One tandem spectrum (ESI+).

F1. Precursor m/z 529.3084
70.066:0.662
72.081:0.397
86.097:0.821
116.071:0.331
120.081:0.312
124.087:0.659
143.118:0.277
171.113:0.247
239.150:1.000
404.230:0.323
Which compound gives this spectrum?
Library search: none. No formula scored well. Small ions: 143.118 C7H15N2O+, 124.087 C6H10N3+, 120.081 C8H10N+, 116.071 C5H10NO2+, 86.097 C5H12N+, 72.081 C4H10N+, 70.066 C4H8N+. It comes off at 2.9 min.

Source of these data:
Sample origin: Homo sapiens
Instrument: Q Exactive
Clinical group: rheumatoid arthritis
Material: feces
Treatment: anti-inflammatory diet
Time: visit T2
Extract: methanol-water (1:1)
Method: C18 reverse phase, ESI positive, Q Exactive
Title: Pilot Anti-inflammatory Diet in Rheumatoid Arthritis Patients with Active Disease
Tags: rheumatoid arthritis, diet
